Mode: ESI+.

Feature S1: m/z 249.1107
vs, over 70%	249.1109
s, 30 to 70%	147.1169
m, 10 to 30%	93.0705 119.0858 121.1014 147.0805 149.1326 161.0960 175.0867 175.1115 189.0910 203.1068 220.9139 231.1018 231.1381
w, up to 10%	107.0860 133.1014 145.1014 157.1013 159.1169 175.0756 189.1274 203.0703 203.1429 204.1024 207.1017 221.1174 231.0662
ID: Losses from the precursor: H2O to 231.1018, CH2O2 to 203.1068, C2H4O2 to 189.0910, C2H2O3 to 175.1115. Small ions: 161.0960 C11H13O+, 159.1169 C12H15+, 157.1013 C12H13+, 149.1326 C11H17+, 147.1169 C11H15+, 145.1014 C11H13+, 133.1014 C10H13+, 121.1014 C9H13+, 119.0858 C9H11+, 107.0860 C8H11+, 93.0705 C7H9+. No formula scored well. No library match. RT = 4.8 min

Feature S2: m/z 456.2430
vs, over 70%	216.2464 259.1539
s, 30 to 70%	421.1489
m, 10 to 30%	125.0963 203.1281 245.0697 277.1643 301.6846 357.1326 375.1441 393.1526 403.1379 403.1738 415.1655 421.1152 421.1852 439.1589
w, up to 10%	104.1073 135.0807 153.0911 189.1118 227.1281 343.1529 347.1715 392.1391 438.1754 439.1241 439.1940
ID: Tentative composition C19H38NO11+. This scan alone may not settle the call. Some main peaks are unassigned, so the spectrum may be mixed. RT = 5.2 min

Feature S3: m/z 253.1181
vs, over 70%	253.1182 [precursor]
m, 10 to 30%	161.0708 [C9H9N2O+] 221.0917 [C11H13N2O3+]
w, up to 10%	107.0860 [C8H11+] 121.1013 [C9H13+] 123.0805 [C8H11O+] 133.1012 [C10H13+] 147.0803 [C10H11O+] 151.0751 [C9H11O2+] 161.0959 [C11H13O+] 165.0910 [C10H13O2+] 175.0755 [C11H11O2+] 175.1118 179.1066 [C11H15O2+] 189.0658 [C10H9N2O2+] 191.1067 193.0859 [C11H13O3+] 193.0972 [C10H13N2O2+] 193.1225 194.1049 [C10H14N2O2+•] 207.1019 207.1380 216.8401 217.1221 221.0805 235.0963 235.1080 [C12H15N2O3+] 235.1326
ID: Tentative composition C12H17N2O4+. RT = 5.3 min

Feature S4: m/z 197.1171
vs, over 70%	179.1066 [C11H15O2+] 197.1172 [precursor]
m, 10 to 30%	107.0859 [C8H11+] 123.0806 [C8H11O+] 133.1013 [C10H13+] 135.1169 [C10H15+] 137.0597 [C8H9O2+] 137.0961 [C9H13O+] 151.1118 [C10H15O+] 161.0960 [C11H13O+]
w, up to 10%	81.0705 [C6H9+] 91.0547 [C7H7+] 93.0703 [C7H9+] 95.0496 [C6H7O+] 95.0860 [C7H11+] 105.0704 [C8H9+] 109.0651 [C7H9O+] 109.1015 [C8H13+] 113.0600 [C6H9O2+] 119.0857 [C9H11+] 121.0650 [C8H9O+] 123.1169 [C9H15+] 139.0754 [C8H11O2+] 151.0753 [C9H11O2+] 155.1066 [C9H15O2+] 165.0910 [C10H13O2+] 169.1010 179.0704
ID: [M+H]+ of C11H16O3; probably Loliolide, CC1(C)CC(O)CC2(C)OC(=O)C=C12 or a near isomer. RT = 5.6 min.
Chance of each structure for C11H16O3 [M+H]+: Loliolide, CC1(C)CC(O)CC2(C)OC(=O)C=C12, p=48% | not listed, p=52%

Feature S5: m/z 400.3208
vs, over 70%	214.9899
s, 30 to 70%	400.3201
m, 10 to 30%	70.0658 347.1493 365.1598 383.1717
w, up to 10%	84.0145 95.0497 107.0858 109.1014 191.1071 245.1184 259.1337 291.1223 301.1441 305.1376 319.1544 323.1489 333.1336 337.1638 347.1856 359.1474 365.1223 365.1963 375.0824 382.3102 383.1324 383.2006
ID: Tentative composition C26H42NO2+. Some main peaks are unassigned, so the spectrum may be mixed. RT = 5.8 min

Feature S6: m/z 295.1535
vs, over 70%	295.1529 [precursor]
s, 30 to 70%	277.1430 [C16H21O4+]
m, 10 to 30%	83.0497 [C5H7O+] 109.0651 [C7H9O+] 123.0806 [C8H11O+] 133.1013 [C10H13+] 147.0805 [C10H11O+] 165.0907 [C10H13O2+] 171.1169 [C13H15+] 175.0753 [C11H11O2+] 175.1116 [C12H15O+] 189.0911 [C12H13O2+] 189.1271 [C13H17O+] 203.1065 [C13H15O2+] 207.1010 [C12H15O3+] 217.0860 [C13H13O3+] 217.1221 [C14H17O2+] 221.0809 [C12H13O4+] 221.1171 [C13H17O3+] 231.1014 [C14H15O3+] 231.1378 [C15H19O2+] 235.0964 [C13H15O4+] 235.1328 [C14H19O3+] 245.1169 [C15H17O3+] 249.1122 [C14H17O4+] 249.1482 [C15H21O3+] 259.1323 277.1068
ID: Likely formula C16H22O5 ([M+H]+, ion C16H23O5+). RT = 5.9 min

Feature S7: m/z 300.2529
vs, over 70%	186.1487 [C10H20NO2+]
s, 30 to 70%	114.1279 [C7H16N+]
m, 10 to 30%	154.1225 [C9H16NO+] 265.1434 300.2528 [precursor]
w, up to 10%	99.0445 [C5H7O2+] 100.1125 109.1016 [C8H13+] 137.0959 153.0909 [C9H13O2+] 183.1017 205.1222 219.1375 237.1118 237.1482 247.1326 259.0758 277.0858 283.1167 283.1544
ID: Tentative composition C17H34NO3+. RT = 5.9 min

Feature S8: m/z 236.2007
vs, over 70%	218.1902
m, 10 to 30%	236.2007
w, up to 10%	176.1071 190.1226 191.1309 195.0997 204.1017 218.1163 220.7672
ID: Losses from the precursor: H2O to 218.1902. Candidate ion formulas, none certain: C15H26NO+, score 0.96. Top candidate: [M+H]+ of C15H25NO. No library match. RT = 5.9 min

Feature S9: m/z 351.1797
vs, over 70%	351.1791 [precursor]
s, 30 to 70%	287.1635 305.1374 333.1327 333.1690
m, 10 to 30%	173.0963 [C12H13O+] 189.0910 [C12H13O2+] 203.1065 [C13H15O2+] 217.1221 [C14H17O2+] 220.9295 227.1068 231.1015 [C14H15O3+] 241.1223 [C16H17O2+] 243.1381 [C16H19O2+] 245.1170 [C15H17O3+] 245.1535 [C16H21O2+] 249.1470 259.1330 [C16H19O3+] 259.1693 [C17H23O2+] 269.1538 [C18H21O2+] 273.1116 [C16H17O4+] 273.1485 [C17H21O3+] 287.1277 [C17H19O4+] 291.1220 291.1591 [C17H23O4+] 305.1732 315.1225 315.1582
ID: Likely formula C19H26O6 ([M+H]+, ion C19H27O6+). RT = 6.3 min

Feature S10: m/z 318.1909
vs, over 70%	258.1122 265.1433 [C15H21O4+]
s, 30 to 70%	251.1277 [C14H19O4+] 286.1071
m, 10 to 30%	191.1064 [C12H15O2+] 209.1173 [C12H17O3+] 218.0940 [C13H14O3+•] 223.1329 [C13H19O3+] 233.1171 [C14H17O3+] 283.1538 [C15H23O5+] 303.0448
w, up to 10%	95.0495 [C6H7O+] 107.0858 109.0650 111.0442 135.0439 137.0596 141.0908 [C8H13O2+] 149.0957 [C10H13O+] 155.0705 164.0704 173.0804 205.1221 [C13H17O2+] 215.1062 [C14H15O2+] 230.1169 277.1418 286.1794 301.1639
ID: Tentative composition C15H28NO6+. RT = 6.6 min

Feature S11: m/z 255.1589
vs, over 70%	167.1430 [C11H19O+] 237.1484 [C14H21O3+] 255.1592 [precursor]
s, 30 to 70%	141.0005 158.0270 209.1534 [C13H21O2+] 214.0895 219.1378 [C14H19O2+]
m, 10 to 30%	81.0705 [C6H9+] 83.0498 [C5H7O+] 95.0496 [C6H7O+] 95.0859 [C7H11+] 97.0653 [C6H9O+] 107.0859 [C8H11+] 109.1014 [C8H13+] 113.0600 [C6H9O2+] 121.1014 [C9H13+] 125.0598 [C7H9O2+] 135.0804 [C9H11O+] 149.1326 [C11H17+] 153.0912 [C9H13O2+] 173.1323 [C13H17+] 177.0909 [C11H13O2+] 191.1426 [C13H19O+] 195.1016 [C11H15O3+] 201.1273 [C14H17O+] 209.1171 [C12H17O3+] 237.1123
ID: Likely formula C14H22O4 ([M+H]+, ion C14H23O4+). RT = 6.8 min

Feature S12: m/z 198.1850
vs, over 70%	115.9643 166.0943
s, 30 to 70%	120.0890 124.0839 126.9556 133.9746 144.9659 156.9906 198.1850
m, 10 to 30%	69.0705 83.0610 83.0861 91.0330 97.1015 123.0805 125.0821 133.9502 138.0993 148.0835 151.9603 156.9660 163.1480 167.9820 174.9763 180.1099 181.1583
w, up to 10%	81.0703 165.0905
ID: Tentative composition C12H24NO+. RT = 7.1 min

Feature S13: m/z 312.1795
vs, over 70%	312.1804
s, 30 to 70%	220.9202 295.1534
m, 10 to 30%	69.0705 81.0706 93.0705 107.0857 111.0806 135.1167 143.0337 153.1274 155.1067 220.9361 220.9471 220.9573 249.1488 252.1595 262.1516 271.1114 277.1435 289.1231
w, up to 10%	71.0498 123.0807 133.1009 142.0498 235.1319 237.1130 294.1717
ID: Losses from the precursor: NH3 to 295.1534, H2O + NH3 to 277.1435, C2H4O2 to 252.1595. Small ions: 155.1067 C9H15O2+, 153.1274 C10H17O+, 142.0498 C6H8NO3+, 135.1167 C10H15+, 133.1009 C10H13+, 123.0807 C8H11O+, 111.0806 C7H11O+, 107.0857 C8H11+, 93.0705 C7H9+, 71.0498 C4H7O+, 69.0705 C5H9+. No formula scored well. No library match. RT = 7.3 min

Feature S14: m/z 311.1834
vs, over 70%	311.1828 [precursor]
m, 10 to 30%	216.9155
w, up to 10%	81.0704 [C6H9+] 85.0652 [C5H9O+] 93.0703 [C7H9+] 95.0859 [C7H11+] 107.0858 [C8H11+] 119.0857 [C9H11+] 121.1013 [C9H13+] 123.0806 [C8H11O+] 133.1011 [C10H13+] 149.0961 [C10H13O+] 159.1170 [C12H15+] 191.1065 [C12H15O2+] 205.1225 [C13H17O2+] 215.1430 [C15H19O+] 216.9023 219.1015 219.1380 [C14H19O2+] 233.1533 [C15H21O2+] 247.1327 251.1641 [C15H23O3+] 275.1639 275.2004 279.1229 279.1587 293.1741 293.2104
ID: Likely formula C15H28O5 ([M+Na]+, ion C15H28NaO5+). This ion alone may not settle the call. RT = 7.6 min

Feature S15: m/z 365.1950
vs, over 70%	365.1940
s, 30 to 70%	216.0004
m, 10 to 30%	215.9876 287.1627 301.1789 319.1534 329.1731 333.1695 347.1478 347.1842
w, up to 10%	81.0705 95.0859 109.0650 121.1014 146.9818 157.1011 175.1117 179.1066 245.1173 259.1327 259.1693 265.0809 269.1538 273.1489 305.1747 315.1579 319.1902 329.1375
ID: Losses from the precursor: H2O to 347.1842, CH4O to 333.1695, C2H6O to 319.1534, CH2O2 + H2O to 301.1789. Small ions: 157.1011 C12H13+, 121.1014 C9H13+, 109.0650 C7H9O+, 95.0859 C7H11+, 81.0705 C6H9+. No formula scored well. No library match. RT = 7.8 min

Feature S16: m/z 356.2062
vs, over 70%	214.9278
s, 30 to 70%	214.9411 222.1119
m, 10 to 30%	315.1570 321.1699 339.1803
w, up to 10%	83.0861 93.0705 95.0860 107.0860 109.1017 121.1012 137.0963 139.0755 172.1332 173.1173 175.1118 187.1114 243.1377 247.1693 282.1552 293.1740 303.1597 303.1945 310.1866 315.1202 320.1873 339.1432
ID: Tentative composition C18H30NO6+. Some main peaks are unassigned, so the spectrum may be mixed. RT = 7.8 min

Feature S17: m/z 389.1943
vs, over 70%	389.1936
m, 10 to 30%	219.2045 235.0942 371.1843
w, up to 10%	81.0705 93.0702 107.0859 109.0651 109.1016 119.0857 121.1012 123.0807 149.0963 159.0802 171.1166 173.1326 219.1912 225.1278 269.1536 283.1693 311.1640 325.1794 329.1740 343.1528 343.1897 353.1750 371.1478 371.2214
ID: Losses from the precursor: H2O to 371.1843, CH2O2 to 343.1897, C2H4O2 to 329.1740, CH2O2 + H2O to 325.1794. Small ions: 173.1326 C13H17+, 171.1166 C13H15+, 159.0802 C11H11O+, 149.0963 C10H13O+, 123.0807 C8H11O+, 121.1012 C9H13+, 119.0857 C9H11+, 109.1016 C8H13+, 109.0651 C7H9O+, 107.0859 C8H11+, 93.0702 C7H9+, 81.0705 C6H9+. No formula scored well. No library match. RT = 8.1 min

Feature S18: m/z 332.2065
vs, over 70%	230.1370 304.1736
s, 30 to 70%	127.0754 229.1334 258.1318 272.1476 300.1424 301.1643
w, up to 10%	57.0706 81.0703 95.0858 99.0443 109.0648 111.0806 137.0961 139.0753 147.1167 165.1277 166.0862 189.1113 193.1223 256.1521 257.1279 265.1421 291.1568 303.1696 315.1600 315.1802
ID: Losses from the precursor: CH5N to 301.1643. Small ions: 137.0961 C9H13O+, 127.0754 C7H11O2+, 111.0806 C7H11O+, 109.0648 C7H9O+, 99.0443 C5H7O2+, 95.0858 C7H11+, 81.0703 C6H9+. No formula scored well. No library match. RT = 8.2 min

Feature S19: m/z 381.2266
vs, over 70%	363.2163 [C21H31O5+]
s, 30 to 70%	317.2100 335.2210 381.2278 [precursor]
m, 10 to 30%	81.0705 [C6H9+] 93.0704 [C7H9+] 95.0861 [C7H11+] 107.0859 [C8H11+] 109.1015 [C8H13+] 119.0856 [C9H11+] 121.1013 [C9H13+] 123.0807 [C8H11O+] 129.0910 [C7H13O2+] 147.0807 [C10H11O+] 159.1168 [C12H15+] 165.0910 [C10H13O2+] 173.0960 [C12H13O+] 220.9219 220.9393 220.9510 220.9612 285.1484 [C18H21O3+] 285.1846 [C19H25O2+] 303.1952 [C19H27O3+] 333.2061 [C20H29O4+] 345.1682 345.2062 [C21H29O4+] 363.1784
ID: Likely formula C21H32O6 ([M+H]+, ion C21H33O6+). RT = 8.2 min

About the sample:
Study organism: Synechococcus and Environmental
MS platform: Q-Exactive HF
Study design: An interlaboratory comparison of dissolved organic matter (DOM) samples analysed by LC-MS/MS in one lab. Samples include environmental and Synechococcus-derived DOM extracts, with dilution or mixing series, plus blanks and a QC mix.
Preparation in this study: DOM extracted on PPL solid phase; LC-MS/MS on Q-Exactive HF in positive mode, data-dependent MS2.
Method: Q-Exactive HF, positive mode, MS2
Study: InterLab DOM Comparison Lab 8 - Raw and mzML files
Keywords: InterLab DOM Samples
